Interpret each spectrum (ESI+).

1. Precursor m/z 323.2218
- m/z 81.0706 (I 1.00) C6H9+
- m/z 67.0551 (I 0.84) C5H7+
- m/z 133.1014 (I 0.82) C10H13+ (loss of C9H18O4)
- m/z 151.1119 (I 0.70) C10H15O+ (loss of C9H16O3)
- m/z 291.1956 (I 0.63) C18H27O3+ (loss of CH4O)
- m/z 93.0705 (I 0.63) C7H9+
- m/z 107.0860 (I 0.57) C8H11+
- m/z 91.0549 (I 0.56) C7H7+
- m/z 105.0704 (I 0.56) C8H9+
- m/z 79.0550 (I 0.56) C6H7+
- m/z 109.1016 (I 0.54) C8H13+
- m/z 83.0499 (I 0.49) C5H7O+
- m/z 95.0862 (I 0.45) C7H11+
- m/z 273.1852 (I 0.44) C18H25O2+ (loss of CH6O2)
Result: Tentatively the lipid FA 18:4;O2 methyl ester (C19H30O4, [M+H]+). (p = 0.52). Collision energy 27.5.

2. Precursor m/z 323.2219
- m/z 291.1957 (I 1.00) C18H27O3+ (loss of CH4O)
- m/z 55.0551 (I 0.29) C4H7+
- m/z 305.2115 (I 0.24) C19H29O3+ (loss of H2O)
- m/z 97.1018 (I 0.23) C7H13+
- m/z 125.0965 (I 0.21) C8H13O+ (loss of C11H18O3)
- m/z 81.0707 (I 0.17) C6H9+
- m/z 67.0551 (I 0.16) C5H7+
- m/z 79.0550 (I 0.15) C6H7+
- m/z 93.0704 (I 0.14) C7H9+
- m/z 69.0708 (I 0.12) C5H9+
- m/z 91.0549 (I 0.12) C7H7+
- m/z 223.1331 (I 0.11) C13H19O3+ (loss of C6H12O)
- m/z 83.0862 (I 0.10) C6H11+
- m/z 203.1278 (I 0.10) C10H19O4+ (loss of C9H12)
Result: Tentatively the lipid FA 18:4;O2 methyl ester (C19H30O4, [M+H]+). (p = 0.69). Collision energy 27.5.

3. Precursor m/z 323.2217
- m/z 291.1956 (I 1.00) C18H27O3+ (loss of CH4O)
- m/z 81.0706 (I 0.83) C6H9+
- m/z 67.0551 (I 0.76) C5H7+
- m/z 133.1013 (I 0.74) C10H13+ (loss of C9H18O4)
- m/z 93.0705 (I 0.70) C7H9+
- m/z 91.0548 (I 0.67) C7H7+
- m/z 79.0550 (I 0.59) C6H7+
- m/z 151.1119 (I 0.56) C10H15O+ (loss of C9H16O3)
- m/z 105.0704 (I 0.56) C8H9+
- m/z 95.0861 (I 0.51) C7H11+
- m/z 273.1849 (I 0.46) C18H25O2+ (loss of CH6O2)
- m/z 109.1016 (I 0.46) C8H13+
- m/z 55.0551 (I 0.44) C4H7+
- m/z 107.0860 (I 0.44) C8H11+
Result: Tentatively the lipid FA 18:4;O2 methyl ester (C19H30O4, [M+H]+). (p = 0.52). Collision energy 27.5.

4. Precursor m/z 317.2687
- m/z 57.0708 (I 1.00) C4H9+
- m/z 71.0863 (I 0.71) C5H11+
- m/z 299.2585 (I 0.63) C18H35O3+ (loss of H2O)
- m/z 95.0862 (I 0.55) C7H11+
- m/z 302.0424 (I 0.44)
- m/z 67.0551 (I 0.34) C5H7+
- m/z 81.0707 (I 0.34) C6H9+
- m/z 85.1019 (I 0.30) C6H13+
- m/z 69.0707 (I 0.28) C5H9+
- m/z 109.1016 (I 0.28) C8H13+
- m/z 225.2218 (I 0.23) C15H29O+ (loss of C3H8O3)
- m/z 55.0550 (I 0.16) C4H7+
- m/z 83.0862 (I 0.14) C6H11+
- m/z 123.1172 (I 0.13) C9H15+ (loss of C9H22O4)
Result: Tentatively the lipid MG 15:0 (C18H36O4, [M+H]+). (p = 0.67). Collision energy 27.5.

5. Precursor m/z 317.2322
- m/z 95.0861 (I 1.00) C7H11+
- m/z 81.0706 (I 0.73) C6H9+
- m/z 57.0344 (I 0.70) C3H5O+
- m/z 67.0551 (I 0.69) C5H7+
- m/z 109.1015 (I 0.51) C8H13+
- m/z 75.0449 (I 0.36) C3H7O2+
- m/z 55.0551 (I 0.35) C4H7+
- m/z 69.0707 (I 0.30) C5H9+
- m/z 123.1171 (I 0.27) C9H15+ (loss of C8H18O5)
- m/z 317.2327 (I 0.25) C17H33O5+ (precursor)
- m/z 83.0862 (I 0.25) C6H11+
- m/z 97.1017 (I 0.24) C7H13+
- m/z 103.0394 (I 0.15) C4H7O3+
- m/z 179.1795 (I 0.11) C13H23+ (loss of C4H10O5)
Result: Tentatively the lipid MG 14:1;O (C17H32O5, [M+H]+). (p = 0.50). Collision energy 27.5.

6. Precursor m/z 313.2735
- m/z 313.2737 (I 1.00) C19H37O3+ (precursor)
- m/z 57.0708 (I 0.64) C4H9+
- m/z 71.0863 (I 0.44) C5H11+
- m/z 95.0861 (I 0.23) C7H11+
- m/z 57.0344 (I 0.23) C3H5O+
- m/z 85.1018 (I 0.22) C6H13+
- m/z 81.0706 (I 0.16) C6H9+
- m/z 83.0862 (I 0.12) C6H11+
- m/z 109.1016 (I 0.12) C8H13+
- m/z 67.0551 (I 0.12) C5H7+
- m/z 69.0707 (I 0.10) C5H9+
- m/z 55.0551 (I 0.08) C4H7+
- m/z 257.2480 (I 0.07) C16H33O2+ (loss of C3H4O)
- m/z 97.1017 (I 0.06) C7H13+
Result: Likely the lipid MG 16:0 (C19H38O4, [M+H-H2O]+). (p = 0.84). Collision energy 27.5.

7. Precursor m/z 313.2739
- m/z 313.2737 (I 1.00) C19H37O3+ (precursor)
- m/z 57.0708 (I 0.67) C4H9+
- m/z 71.0863 (I 0.45) C5H11+
- m/z 95.0862 (I 0.26) C7H11+
- m/z 85.1019 (I 0.24) C6H13+
- m/z 57.0344 (I 0.21) C3H5O+
- m/z 81.0706 (I 0.20) C6H9+
- m/z 67.0551 (I 0.15) C5H7+
- m/z 83.0863 (I 0.14) C6H11+
- m/z 109.1016 (I 0.13) C8H13+
- m/z 69.0708 (I 0.13) C5H9+
- m/z 55.0551 (I 0.10) C4H7+
- m/z 97.1018 (I 0.07) C7H13+
- m/z 257.2476 (I 0.07) C16H33O2+ (loss of C3H4O)
Result: Likely the lipid MG 16:0 (C19H38O4, [M+H-H2O]+). (p = 0.84). Collision energy 27.5.

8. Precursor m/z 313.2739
- m/z 313.2740 (I 1.00) C19H37O3+ (precursor)
- m/z 57.0708 (I 0.54) C4H9+
- m/z 71.0864 (I 0.36) C5H11+
- m/z 57.0345 (I 0.21) C3H5O+
- m/z 95.0861 (I 0.20) C7H11+
- m/z 85.1019 (I 0.19) C6H13+
- m/z 81.0707 (I 0.16) C6H9+
- m/z 83.0862 (I 0.12) C6H11+
- m/z 69.0708 (I 0.11) C5H9+
- m/z 109.1017 (I 0.11) C8H13+
- m/z 67.0551 (I 0.10) C5H7+
- m/z 55.0551 (I 0.07) C4H7+
- m/z 97.1019 (I 0.07) C7H13+
- m/z 257.2480 (I 0.07) C16H33O2+ (loss of C3H4O)
Result: Likely the lipid MG 16:0 (C19H38O4, [M+H-H2O]+). (p = 0.84). Collision energy 27.5.

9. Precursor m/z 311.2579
- m/z 311.2583 (I 1.00) C19H35O3+ (precursor)
- m/z 69.0707 (I 0.64) C5H9+
- m/z 81.0706 (I 0.50) C6H9+
- m/z 55.0551 (I 0.47) C4H7+
- m/z 83.0862 (I 0.46) C6H11+
- m/z 67.0551 (I 0.37) C5H7+
- m/z 95.0861 (I 0.33) C7H11+
- m/z 209.1175 (I 0.32)
- m/z 237.1121 (I 0.28)
- m/z 57.0708 (I 0.28) C4H9+
- m/z 57.0344 (I 0.27) C3H5O+
- m/z 93.0705 (I 0.25) C7H9+
- m/z 97.1017 (I 0.22) C7H13+
- m/z 121.1015 (I 0.21) C9H13+ (loss of C10H22O3)
Result: Tentatively the lipid MG 16:1 (C19H36O4, [M+H-H2O]+). (p = 0.52). Collision energy 27.5.

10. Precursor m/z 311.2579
- m/z 311.2583 (I 1.00) C19H35O3+ (precursor)
- m/z 69.0707 (I 0.64) C5H9+
- m/z 81.0706 (I 0.50) C6H9+
- m/z 55.0551 (I 0.47) C4H7+
- m/z 83.0862 (I 0.46) C6H11+
- m/z 67.0551 (I 0.37) C5H7+
- m/z 95.0861 (I 0.33) C7H11+
- m/z 209.1175 (I 0.32)
- m/z 237.1121 (I 0.28)
- m/z 57.0708 (I 0.28) C4H9+
- m/z 57.0344 (I 0.27) C3H5O+
- m/z 93.0705 (I 0.25) C7H9+
- m/z 97.1017 (I 0.22) C7H13+
- m/z 121.1015 (I 0.21) C9H13+ (loss of C10H22O3)
Result: Tentatively the lipid MG 16:1 (C19H36O4, [M+H-H2O]+). (p = 0.52). Collision energy 27.5.

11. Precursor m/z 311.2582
- m/z 135.0443 (I 1.00)
- m/z 311.2584 (I 0.55) C19H35O3+ (precursor)
- m/z 161.0963 (I 0.43) C11H13O+ (loss of C8H22O2)
- m/z 69.0707 (I 0.29) C5H9+
- m/z 55.0551 (I 0.24) C4H7+
- m/z 83.0862 (I 0.23) C6H11+
- m/z 81.0706 (I 0.22) C6H9+
- m/z 67.0551 (I 0.17) C5H7+
- m/z 95.0862 (I 0.15) C7H11+
- m/z 57.0708 (I 0.12) C4H9+
- m/z 209.1174 (I 0.11)
- m/z 57.0344 (I 0.11) C3H5O+
- m/z 97.1018 (I 0.11) C7H13+
- m/z 237.1124 (I 0.11)
Result: The ion is C19H35O3+. (p = 0.99). Collision energy 27.5.

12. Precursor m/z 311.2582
- m/z 311.2582 (I 1.00) C19H35O3+ (precursor)
- m/z 69.0707 (I 0.65) C5H9+
- m/z 55.0552 (I 0.58) C4H7+
- m/z 83.0863 (I 0.52) C6H11+
- m/z 97.1018 (I 0.38) C7H13+
- m/z 57.0708 (I 0.26) C4H9+
- m/z 57.0344 (I 0.22) C3H5O+
- m/z 71.0864 (I 0.15) C5H11+
- m/z 111.1173 (I 0.11) C8H15+
- m/z 81.0706 (I 0.10) C6H9+
- m/z 67.0551 (I 0.09) C5H7+
- m/z 95.0862 (I 0.08) C7H11+
- m/z 121.1016 (I 0.07) C9H13+ (loss of C10H22O3)
- m/z 93.0704 (I 0.06) C7H9+
Result: Tentatively the lipid MG 16:1 (C19H36O4, [M+H-H2O]+). (p = 0.52). Collision energy 27.5.

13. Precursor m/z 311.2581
- m/z 311.2581 (I 1.00) C19H35O3+ (precursor)
- m/z 69.0707 (I 0.70) C5H9+
- m/z 83.0862 (I 0.59) C6H11+
- m/z 55.0551 (I 0.58) C4H7+
- m/z 97.1017 (I 0.42) C7H13+
- m/z 57.0708 (I 0.31) C4H9+
- m/z 57.0344 (I 0.25) C3H5O+
- m/z 71.0863 (I 0.18) C5H11+
- m/z 81.0706 (I 0.16) C6H9+
- m/z 237.1120 (I 0.14)
- m/z 67.0551 (I 0.13) C5H7+
- m/z 209.1174 (I 0.13)
- m/z 111.1172 (I 0.12) C8H15+
- m/z 95.0862 (I 0.12) C7H11+
Result: Tentatively the lipid MG 16:1 (C19H36O4, [M+H-H2O]+). (p = 0.52). Collision energy 27.5.

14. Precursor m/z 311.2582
- m/z 311.2584 (I 1.00) C19H35O3+ (precursor)
- m/z 209.1176 (I 0.71)
- m/z 237.1125 (I 0.60)
- m/z 55.0551 (I 0.57) C4H7+
- m/z 69.0707 (I 0.56) C5H9+
- m/z 81.0706 (I 0.52) C6H9+
- m/z 83.0863 (I 0.43) C6H11+
- m/z 57.0708 (I 0.42) C4H9+
- m/z 67.0551 (I 0.39) C5H7+
- m/z 95.0862 (I 0.39) C7H11+
- m/z 57.0344 (I 0.31) C3H5O+
- m/z 93.0704 (I 0.26) C7H9+
- m/z 121.1014 (I 0.23) C9H13+ (loss of C10H22O3)
- m/z 149.0598 (I 0.22)
Result: The ion is C19H35O3+. Likely class: Glycerolipids. (p = 1.00). Collision energy 27.5.

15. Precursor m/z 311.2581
- m/z 311.2581 (I 1.00) C19H35O3+ (precursor)
- m/z 69.0707 (I 0.69) C5H9+
- m/z 55.0551 (I 0.63) C4H7+
- m/z 83.0862 (I 0.59) C6H11+
- m/z 97.1018 (I 0.44) C7H13+
- m/z 57.0708 (I 0.32) C4H9+
- m/z 57.0344 (I 0.25) C3H5O+
- m/z 71.0863 (I 0.19) C5H11+
- m/z 81.0706 (I 0.14) C6H9+
- m/z 67.0551 (I 0.10) C5H7+
- m/z 111.1172 (I 0.10) C8H15+
- m/z 95.0862 (I 0.09) C7H11+
- m/z 85.1019 (I 0.08) C6H13+
- m/z 121.1015 (I 0.08) C9H13+ (loss of C10H22O3)
Result: Tentatively the lipid MG 16:1 (C19H36O4, [M+H-H2O]+). (p = 0.52). Collision energy 27.5.

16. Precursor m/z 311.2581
- m/z 311.2582 (I 1.00) C19H35O3+ (precursor)
- m/z 69.0707 (I 0.60) C5H9+
- m/z 55.0551 (I 0.57) C4H7+
- m/z 83.0862 (I 0.54) C6H11+
- m/z 97.1018 (I 0.37) C7H13+
- m/z 57.0708 (I 0.28) C4H9+
- m/z 57.0344 (I 0.23) C3H5O+
- m/z 71.0864 (I 0.16) C5H11+
- m/z 81.0706 (I 0.12) C6H9+
- m/z 111.1173 (I 0.10) C8H15+
- m/z 95.0862 (I 0.10) C7H11+
- m/z 67.0551 (I 0.08) C5H7+
- m/z 121.1014 (I 0.08) C9H13+ (loss of C10H22O3)
- m/z 85.1019 (I 0.07) C6H13+
Result: Tentatively the lipid MG 16:1 (C19H36O4, [M+H-H2O]+). (p = 0.52). Collision energy 27.5.

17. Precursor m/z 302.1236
- m/z 140.0707 (I 1.00) C7H10NO2+ (loss of C6H10O5)
- m/z 182.0814 (I 0.64) C9H12NO3+ (loss of C4H8O4)
- m/z 95.0497 (I 0.54) C6H7O+
- m/z 85.0291 (I 0.42) C4H5O2+
- m/z 97.0290 (I 0.40) C5H5O2+
- m/z 67.0551 (I 0.34) C5H7+
- m/z 112.0762 (I 0.34) C6H10NO+ (loss of C7H10O6)
- m/z 69.0343 (I 0.15) C4H5O+
- m/z 206.0815 (I 0.14) C11H12NO3+ (loss of C2H8O4)
- m/z 248.0921 (I 0.09) C13H14NO4+ (loss of 3 H2O)
- m/z 127.0395 (I 0.08) C6H7O3+ (loss of C7H13NO4)
- m/z 69.0707 (I 0.08) C5H9+
- m/z 109.0288 (I 0.07) C6H5O2+ (loss of C7H15NO5)
- m/z 154.0862 (I 0.07) C8H12NO2+ (loss of C5H8O5)
Result: Likely formula C13H19NO7 ([M+H]+, ion C13H20NO7+). (p = 0.86). Collision energy 27.5.
Candidates for C13H19NO7 [M+H]+, with the chance of each: CCC1=C(C)C(=O)N(C2OC(CO)C(O)C(O)C2O)C1=O, p=0.39; other, p=0.61

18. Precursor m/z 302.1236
- m/z 140.0708 (I 1.00) C7H10NO2+ (loss of C6H10O5)
- m/z 182.0814 (I 0.66) C9H12NO3+ (loss of C4H8O4)
- m/z 95.0498 (I 0.53) C6H7O+
- m/z 85.0291 (I 0.44) C4H5O2+
- m/z 97.0290 (I 0.39) C5H5O2+
- m/z 112.0762 (I 0.36) C6H10NO+ (loss of C7H10O6)
- m/z 67.0551 (I 0.34) C5H7+
- m/z 69.0343 (I 0.16) C4H5O+
- m/z 206.0813 (I 0.14) C11H12NO3+ (loss of C2H8O4)
- m/z 248.0916 (I 0.09) C13H14NO4+ (loss of 3 H2O)
- m/z 109.0290 (I 0.09) C6H5O2+ (loss of C7H15NO5)
- m/z 127.0391 (I 0.08) C6H7O3+ (loss of C7H13NO4)
- m/z 69.0708 (I 0.08) C5H9+
- m/z 81.0342 (I 0.06) C5H5O+
Result: Likely formula C13H19NO7 ([M+H]+, ion C13H20NO7+). (p = 0.86). Collision energy 27.5.
Candidates for C13H19NO7 [M+H]+, with the chance of each: CCC1=C(C)C(=O)N(C2OC(CO)C(O)C(O)C2O)C1=O, p=0.39; other, p=0.61

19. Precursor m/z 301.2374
- m/z 286.0475 (I 1.00)
- m/z 57.0344 (I 0.98) C3H5O+
- m/z 69.0707 (I 0.94) C5H9+
- m/z 75.0449 (I 0.74) C3H7O2+
- m/z 55.0552 (I 0.57) C4H7+
- m/z 301.2394 (I 0.55) C17H33O4+ (precursor)
- m/z 83.0863 (I 0.50) C6H11+
- m/z 97.1018 (I 0.38) C7H13+
- m/z 57.0708 (I 0.24) C4H9+
- m/z 168.0054 (I 0.19)
- m/z 111.1173 (I 0.19) C8H15+ (loss of C9H18O4)
- m/z 131.0858 (I 0.18) C10H11+ (loss of C7H22O4)
- m/z 145.1013 (I 0.18) C11H13+ (loss of C6H20O4)
- m/z 81.0707 (I 0.17) C6H9+
Result: The ion is C17H33O4+. (p = 0.99). Collision energy 27.5.

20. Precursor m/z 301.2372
- m/z 301.2376 (I 1.00) C17H33O4+ (precursor)
- m/z 69.0707 (I 0.95) C5H9+
- m/z 55.0551 (I 0.70) C4H7+
- m/z 83.0862 (I 0.50) C6H11+
- m/z 57.0344 (I 0.31) C3H5O+
- m/z 81.0706 (I 0.29) C6H9+
- m/z 95.0862 (I 0.29) C7H11+
- m/z 57.0708 (I 0.29) C4H9+
- m/z 97.1018 (I 0.29) C7H13+
- m/z 67.0551 (I 0.24) C5H7+
- m/z 191.1796 (I 0.24) C14H23+ (loss of C3H10O4)
- m/z 135.1170 (I 0.23) C10H15+ (loss of C7H18O4)
- m/z 109.1016 (I 0.22) C8H13+ (loss of C9H20O4)
- m/z 121.1015 (I 0.22) C9H13+ (loss of C8H20O4)
Result: Tentatively the lipid MG 14:1 (C17H32O4, [M+H]+). (p = 0.54). Collision energy 27.5.

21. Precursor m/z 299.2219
- m/z 95.0861 (I 1.00) C7H11+
- m/z 81.0706 (I 0.79) C6H9+
- m/z 243.1957 (I 0.62) C14H27O3+ (loss of C3H4O)
- m/z 109.1016 (I 0.62) C8H13+ (loss of C9H18O4)
- m/z 83.0862 (I 0.57) C6H11+
- m/z 299.2233 (I 0.51) C17H31O4+ (precursor)
- m/z 67.0551 (I 0.49) C5H7+
- m/z 55.0551 (I 0.46) C4H7+
- m/z 97.1018 (I 0.35) C7H13+
- m/z 123.1172 (I 0.29) C9H15+ (loss of C8H16O4)
- m/z 69.0707 (I 0.24) C5H9+
- m/z 57.0344 (I 0.21) C3H5O+
- m/z 71.0500 (I 0.19) C4H7O+
- m/z 179.1797 (I 0.17) C13H23+ (loss of C4H8O4)
Result: Likely formula C17H30O4 ([M+H]+, ion C17H31O4+). (p = 0.81). Collision energy 27.5.

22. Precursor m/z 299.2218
- m/z 95.0862 (I 1.00) C7H11+
- m/z 81.0706 (I 0.90) C6H9+
- m/z 67.0551 (I 0.79) C5H7+
- m/z 299.2235 (I 0.74) C17H31O4+ (precursor)
- m/z 109.1017 (I 0.56) C8H13+ (loss of C9H18O4)
- m/z 55.0552 (I 0.50) C4H7+
- m/z 69.0708 (I 0.48) C5H9+
- m/z 83.0863 (I 0.37) C6H11+
- m/z 97.1018 (I 0.35) C7H13+
- m/z 57.0345 (I 0.26) C3H5O+
- m/z 189.1635 (I 0.18) C14H21+ (loss of C3H10O4)
- m/z 93.0706 (I 0.17) C7H9+
- m/z 123.1174 (I 0.16) C9H15+ (loss of C8H16O4)
- m/z 133.1015 (I 0.16) C10H13+ (loss of C7H18O4)
Result: Likely formula C17H30O4 ([M+H]+, ion C17H31O4+). (p = 0.80). Collision energy 27.5.

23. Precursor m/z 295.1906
- m/z 295.1904 (I 1.00) C17H27O4+ (precursor)
- m/z 95.0861 (I 0.38) C7H11+
- m/z 67.0551 (I 0.25) C5H7+
- m/z 81.0706 (I 0.25) C6H9+
- m/z 109.1016 (I 0.19) C8H13+ (loss of C9H14O4)
- m/z 55.0551 (I 0.15) C4H7+
- m/z 83.0863 (I 0.12) C6H11+
- m/z 175.1483 (I 0.12) C13H19+ (loss of C4H8O4)
- m/z 69.0707 (I 0.11) C5H9+
- m/z 97.1017 (I 0.07) C7H13+ (loss of C10H14O4)
- m/z 111.0080 (I 0.07) C5H3O3+ (loss of C12H24O)
- m/z 193.1589 (I 0.07) C13H21O+ (loss of C4H6O3)
- m/z 93.0705 (I 0.06) C7H9+
- m/z 79.0549 (I 0.05) C6H7+
Result: Likely formula C17H26O4 ([M+H]+, ion C17H27O4+). (p = 0.80). Collision energy 27.5.
Candidates for C17H26O4 [M+H]+, with the chance of each: 4-methoxy-6-(10-oxoundecyl)pyran-2-one, COc1cc(CCCCCCCCCC(C)=O)oc(=O)c1, p=0.13; CCCCCCCCCCC(=O)Cc1cc(O)cc(=O)o1 (in silico), p=0.09; Agglomerin C, C=C1OC(=O)C(C(=O)CCCCCCCCCCC)=C1O, p=0.05; other, p=0.73

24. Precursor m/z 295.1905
- m/z 295.1905 (I 1.00) C17H27O4+ (precursor)
- m/z 229.1800 (I 0.40) C13H25O3+ (loss of C4H2O)
- m/z 95.0861 (I 0.36) C7H11+
- m/z 109.1016 (I 0.23) C8H13+ (loss of C9H14O4)
- m/z 81.0706 (I 0.22) C6H9+
- m/z 83.0862 (I 0.19) C6H11+
- m/z 67.0551 (I 0.14) C5H7+
- m/z 69.0707 (I 0.12) C5H9+
- m/z 55.0551 (I 0.09) C4H7+
- m/z 137.0598 (I 0.08) C8H9O2+ (loss of C9H18O2)
- m/z 165.1640 (I 0.08) C12H21+ (loss of C5H6O4)
- m/z 138.0632 (I 0.07)
- m/z 253.1802 (I 0.07) C15H25O3+ (loss of C2H2O)
- m/z 175.1483 (I 0.06) C13H19+ (loss of C4H8O4)
Result: Likely formula C17H26O4 ([M+H]+, ion C17H27O4+). (p = 0.84). Collision energy 27.5.
Candidates for C17H26O4 [M+H]+, with the chance of each: Agglomerin C, C=C1OC(=O)C(C(=O)CCCCCCCCCCC)=C1O, p=0.13; CCCCCCCCCCC(=O)Cc1cc(O)cc(=O)o1 (in silico), p=0.11; CC(=O)CCCCCCCCCCc1cc(O)cc(=O)o1 (in silico), p=0.05; other, p=0.71

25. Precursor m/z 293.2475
- m/z 81.0706 (I 1.00) C6H9+
- m/z 67.0551 (I 0.88) C5H7+
- m/z 95.0861 (I 0.72) C7H11+ (loss of C12H22O2)
- m/z 109.1016 (I 0.40) C8H13+ (loss of C11H20O2)
- m/z 123.1172 (I 0.25) C9H15+ (loss of C10H18O2)
- m/z 293.2477 (I 0.22) C19H33O2+ (precursor)
- m/z 79.0550 (I 0.13) C6H7+
- m/z 93.0705 (I 0.12) C7H9+
- m/z 137.1325 (I 0.10) C10H17+ (loss of C9H16O2)
- m/z 69.0707 (I 0.09) C5H9+
- m/z 55.0552 (I 0.09) C4H7+
- m/z 107.0860 (I 0.08) C8H11+ (loss of C11H22O2)
- m/z 261.2219 (I 0.07) C18H29O+ (loss of CH4O)
- m/z 135.1169 (I 0.06) C10H15+ (loss of C9H18O2)
Result: Tentatively the lipid FA 18:3 methyl ester (C19H32O2, [M+H]+). (p = 0.59). Collision energy 27.5.

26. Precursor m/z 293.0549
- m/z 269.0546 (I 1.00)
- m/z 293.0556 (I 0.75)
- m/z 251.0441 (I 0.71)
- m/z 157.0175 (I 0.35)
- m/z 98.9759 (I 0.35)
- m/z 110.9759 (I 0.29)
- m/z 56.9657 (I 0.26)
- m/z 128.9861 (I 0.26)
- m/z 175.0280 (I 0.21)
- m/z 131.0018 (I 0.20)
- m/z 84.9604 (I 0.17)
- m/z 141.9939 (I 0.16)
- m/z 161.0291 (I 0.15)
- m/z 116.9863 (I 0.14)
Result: Reads as calcium adduct ion (CaC9H17O8+). (p = 0.84). Collision energy 27.5.

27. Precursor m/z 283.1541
- m/z 283.1541 (I 1.00) C15H23O5+ (precursor)
- m/z 163.1120 (I 0.91) C11H15O+ (loss of C4H8O4)
- m/z 93.0706 (I 0.76) C7H9+ (loss of C8H14O5)
- m/z 79.0550 (I 0.67) C6H7+
- m/z 55.0551 (I 0.61) C4H7+
- m/z 57.0345 (I 0.54) C3H5O+
- m/z 145.1013 (I 0.51) C11H13+ (loss of C4H10O5)
- m/z 81.0707 (I 0.49) C6H9+
- m/z 135.1169 (I 0.49) C10H15+ (loss of C5H8O5)
- m/z 83.0499 (I 0.48) C5H7O+
- m/z 107.0860 (I 0.44) C8H11+ (loss of C7H12O5)
- m/z 67.0551 (I 0.42) C5H7+
- m/z 83.0863 (I 0.40) C6H11+
- m/z 83.0136 (I 0.40) C4H3O2+
Result: Likely formula C15H22O5 ([M+H]+, ion C15H23O5+). (p = 0.81). Collision energy 27.5.

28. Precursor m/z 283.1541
- m/z 163.1121 (I 1.00) C11H15O+ (loss of C4H8O4)
- m/z 283.1539 (I 0.92) C15H23O5+ (precursor)
- m/z 93.0705 (I 0.89) C7H9+ (loss of C8H14O5)
- m/z 55.0551 (I 0.77) C4H7+
- m/z 79.0549 (I 0.76) C6H7+
- m/z 57.0344 (I 0.75) C3H5O+
- m/z 81.0706 (I 0.75) C6H9+
- m/z 145.1012 (I 0.54) C11H13+ (loss of C4H10O5)
- m/z 83.0498 (I 0.53) C5H7O+
- m/z 67.0551 (I 0.53) C5H7+
- m/z 83.0862 (I 0.51) C6H11+
- m/z 91.0548 (I 0.48) C7H7+ (loss of C8H16O5)
- m/z 83.0134 (I 0.47) C4H3O2+
- m/z 81.0342 (I 0.46) C5H5O+
Result: Likely formula C15H22O5 ([M+H]+, ion C15H23O5+). (p = 0.81). Collision energy 27.5.

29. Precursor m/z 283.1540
- m/z 283.1546 (I 1.00) C15H23O5+ (precursor)
- m/z 163.1119 (I 1.00) C11H15O+ (loss of C4H8O4)
- m/z 93.0705 (I 0.91) C7H9+ (loss of C8H14O5)
- m/z 79.0550 (I 0.79) C6H7+
- m/z 55.0551 (I 0.76) C4H7+
- m/z 81.0707 (I 0.68) C6H9+
- m/z 57.0344 (I 0.67) C3H5O+
- m/z 145.1013 (I 0.56) C11H13+ (loss of C4H10O5)
- m/z 135.1170 (I 0.51) C10H15+ (loss of C5H8O5)
- m/z 91.0548 (I 0.49) C7H7+ (loss of C8H16O5)
- m/z 67.0551 (I 0.46) C5H7+
- m/z 83.0863 (I 0.45) C6H11+
- m/z 83.0498 (I 0.43) C5H7O+
- m/z 107.0860 (I 0.42) C8H11+ (loss of C7H12O5)
Result: Likely formula C15H22O5 ([M+H]+, ion C15H23O5+). (p = 0.79). Collision energy 27.5.

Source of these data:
Species named by the depositors: Nephrolepis auriculata
MS platform: Q Exactive
Dataset: Reference metabolome of Nephrolepis auriculata, several tissues, redundant spectra removed
